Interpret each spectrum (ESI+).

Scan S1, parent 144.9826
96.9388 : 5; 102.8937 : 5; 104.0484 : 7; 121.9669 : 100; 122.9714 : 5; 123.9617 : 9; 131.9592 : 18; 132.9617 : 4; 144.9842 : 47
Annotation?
Likely inorganic or metal-containing ion. Confidence 0.80. RT = 11.2 min

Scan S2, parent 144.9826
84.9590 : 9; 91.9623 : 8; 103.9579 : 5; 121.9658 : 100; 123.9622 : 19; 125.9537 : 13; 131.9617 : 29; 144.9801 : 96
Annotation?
Likely inorganic or metal-containing ion. Confidence 0.80. RT = 11.2 min

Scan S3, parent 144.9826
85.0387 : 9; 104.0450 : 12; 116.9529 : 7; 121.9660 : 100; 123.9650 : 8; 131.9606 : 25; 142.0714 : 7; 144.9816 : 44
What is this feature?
Best ion formula, uncertain: C5H2N2NaS+. This scan alone may not settle the call. Much of the strong signal is not assigned to this ion. RT = 11.2 min

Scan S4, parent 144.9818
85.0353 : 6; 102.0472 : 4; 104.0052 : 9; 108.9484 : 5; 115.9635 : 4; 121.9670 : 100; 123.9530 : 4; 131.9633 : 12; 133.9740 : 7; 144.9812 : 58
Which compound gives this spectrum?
Best ion formula, uncertain: C5H2N2NaS+. This scan alone may not settle the call. Much of the strong signal is not assigned to this ion. RT = 11.2 min

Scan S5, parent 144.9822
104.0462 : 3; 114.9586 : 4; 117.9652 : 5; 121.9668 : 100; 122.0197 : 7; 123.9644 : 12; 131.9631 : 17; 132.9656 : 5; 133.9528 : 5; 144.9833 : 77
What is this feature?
Likely inorganic or metal-containing ion. Confidence 0.80. RT = 11.2 min

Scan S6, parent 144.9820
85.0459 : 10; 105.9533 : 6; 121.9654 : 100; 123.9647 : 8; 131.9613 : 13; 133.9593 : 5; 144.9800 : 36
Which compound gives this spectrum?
Likely inorganic or metal-containing ion. Confidence 0.80. RT = 11.3 min

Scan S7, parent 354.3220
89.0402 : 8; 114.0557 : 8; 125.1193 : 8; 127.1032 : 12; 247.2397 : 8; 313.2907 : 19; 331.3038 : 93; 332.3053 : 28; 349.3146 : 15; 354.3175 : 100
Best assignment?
No confident match or formula. RT = 11.3 min

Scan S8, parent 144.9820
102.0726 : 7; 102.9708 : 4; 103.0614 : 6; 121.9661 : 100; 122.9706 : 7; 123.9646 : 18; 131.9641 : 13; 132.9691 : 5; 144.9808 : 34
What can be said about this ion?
Likely inorganic or metal-containing ion. Confidence 0.80. RT = 11.3 min

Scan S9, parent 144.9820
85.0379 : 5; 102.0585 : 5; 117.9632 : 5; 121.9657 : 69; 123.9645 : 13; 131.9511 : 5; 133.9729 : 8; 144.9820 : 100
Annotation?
Best ion formula, uncertain: C5H2N2NaS+. This scan alone may not settle the call. RT = 11.3 min

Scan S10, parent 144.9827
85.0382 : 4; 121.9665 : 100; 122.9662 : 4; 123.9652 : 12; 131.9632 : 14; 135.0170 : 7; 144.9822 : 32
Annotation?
Best ion formula, uncertain: C5H2N2NaS+. This scan alone may not settle the call. Much of the strong signal is not assigned to this ion. RT = 11.3 min

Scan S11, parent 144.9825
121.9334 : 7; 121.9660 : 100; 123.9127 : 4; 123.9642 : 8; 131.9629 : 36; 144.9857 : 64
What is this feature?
Likely inorganic or metal-containing ion. Confidence 0.80. RT = 11.4 min

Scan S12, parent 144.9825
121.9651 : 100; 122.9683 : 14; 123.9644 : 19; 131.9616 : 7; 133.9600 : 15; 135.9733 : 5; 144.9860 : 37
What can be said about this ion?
Likely inorganic or metal-containing ion. Confidence 0.80. RT = 11.4 min

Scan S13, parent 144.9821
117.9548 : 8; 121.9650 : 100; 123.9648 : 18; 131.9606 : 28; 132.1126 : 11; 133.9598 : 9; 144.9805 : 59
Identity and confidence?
Likely inorganic or metal-containing ion. Confidence 0.80. RT = 11.4 min

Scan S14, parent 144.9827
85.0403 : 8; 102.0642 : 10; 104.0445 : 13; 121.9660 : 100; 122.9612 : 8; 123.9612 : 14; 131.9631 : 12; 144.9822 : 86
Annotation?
Best ion formula, uncertain: C5H2N2NaS+. This scan alone may not settle the call. Much of the strong signal is not assigned to this ion. RT = 11.4 min

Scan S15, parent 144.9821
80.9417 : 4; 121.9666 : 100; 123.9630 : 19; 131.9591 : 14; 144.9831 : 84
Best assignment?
Likely inorganic or metal-containing ion. Confidence 0.80. RT = 11.4 min

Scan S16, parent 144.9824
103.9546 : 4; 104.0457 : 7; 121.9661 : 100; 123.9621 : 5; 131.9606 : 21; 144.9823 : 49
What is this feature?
Likely inorganic or metal-containing ion. Confidence 0.80. RT = 11.4 min

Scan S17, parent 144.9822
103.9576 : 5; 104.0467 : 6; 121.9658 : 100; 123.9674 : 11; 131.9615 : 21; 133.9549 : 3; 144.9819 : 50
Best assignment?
Likely inorganic or metal-containing ion. Confidence 0.80. RT = 11.4 min

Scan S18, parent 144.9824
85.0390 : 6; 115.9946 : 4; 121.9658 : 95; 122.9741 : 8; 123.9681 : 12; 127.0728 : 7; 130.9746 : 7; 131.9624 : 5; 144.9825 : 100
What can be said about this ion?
Likely inorganic or metal-containing ion. Confidence 0.80. RT = 11.5 min

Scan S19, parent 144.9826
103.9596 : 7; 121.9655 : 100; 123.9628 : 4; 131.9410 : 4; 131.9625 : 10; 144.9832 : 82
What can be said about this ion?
Likely inorganic or metal-containing ion. Confidence 0.80. RT = 11.5 min

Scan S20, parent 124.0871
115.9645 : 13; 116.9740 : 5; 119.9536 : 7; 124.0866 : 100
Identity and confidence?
Best ion formula, uncertain: C6H10N3+. RT = 11.5 min

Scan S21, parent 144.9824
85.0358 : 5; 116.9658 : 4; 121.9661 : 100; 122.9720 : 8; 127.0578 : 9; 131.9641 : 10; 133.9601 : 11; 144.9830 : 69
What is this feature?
Likely inorganic or metal-containing ion. Confidence 0.80. RT = 11.5 min

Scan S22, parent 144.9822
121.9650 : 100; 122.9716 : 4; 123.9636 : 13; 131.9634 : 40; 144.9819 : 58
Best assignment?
Likely inorganic or metal-containing ion. Confidence 0.80. RT = 11.5 min

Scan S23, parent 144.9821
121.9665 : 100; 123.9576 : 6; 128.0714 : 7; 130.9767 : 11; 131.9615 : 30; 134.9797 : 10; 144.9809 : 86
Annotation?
Likely inorganic or metal-containing ion. Confidence 0.80. RT = 11.5 min

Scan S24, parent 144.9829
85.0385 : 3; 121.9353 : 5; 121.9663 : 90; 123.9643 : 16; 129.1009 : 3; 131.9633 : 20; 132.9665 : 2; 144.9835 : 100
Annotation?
Best ion formula, uncertain: C5H2N2NaS+. This scan alone may not settle the call. Much of the strong signal is not assigned to this ion. RT = 11.5 min

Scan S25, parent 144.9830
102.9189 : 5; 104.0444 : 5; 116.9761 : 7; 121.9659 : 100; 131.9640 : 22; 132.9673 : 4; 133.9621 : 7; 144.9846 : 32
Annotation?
Best ion formula, uncertain: C5H2N2NaS+. This scan alone may not settle the call. Much of the strong signal is not assigned to this ion. RT = 11.5 min

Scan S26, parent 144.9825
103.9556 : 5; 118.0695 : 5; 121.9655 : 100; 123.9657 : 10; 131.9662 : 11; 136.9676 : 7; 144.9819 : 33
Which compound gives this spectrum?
Best ion formula, uncertain: C5H2N2NaS+. This scan alone may not settle the call. Much of the strong signal is not assigned to this ion. RT = 11.6 min

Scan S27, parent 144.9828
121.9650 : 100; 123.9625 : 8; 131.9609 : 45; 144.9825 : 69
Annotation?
Best ion formula, uncertain: C5H2N2NaS+. This scan alone may not settle the call. Much of the strong signal is not assigned to this ion. RT = 11.6 min

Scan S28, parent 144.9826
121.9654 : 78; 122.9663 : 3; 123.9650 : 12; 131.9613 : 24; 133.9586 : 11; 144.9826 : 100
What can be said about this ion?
Best ion formula, uncertain: C5H2N2NaS+. This scan alone may not settle the call. Much of the strong signal is not assigned to this ion. RT = 11.6 min

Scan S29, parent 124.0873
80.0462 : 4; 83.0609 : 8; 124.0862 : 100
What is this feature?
Best ion formula, uncertain: C6H10N3+. This scan alone may not settle the call. Confidence 0.90. RT = 11.6 min

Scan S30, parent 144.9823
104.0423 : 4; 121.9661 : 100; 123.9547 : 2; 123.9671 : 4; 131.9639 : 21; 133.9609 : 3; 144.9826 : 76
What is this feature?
Likely inorganic or metal-containing ion. Confidence 0.80. RT = 11.6 min

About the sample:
Organism: Citrus medica
MS platform: maXis 4G
Strain: Citron
Material: leaf
Extract: ethanol
Title: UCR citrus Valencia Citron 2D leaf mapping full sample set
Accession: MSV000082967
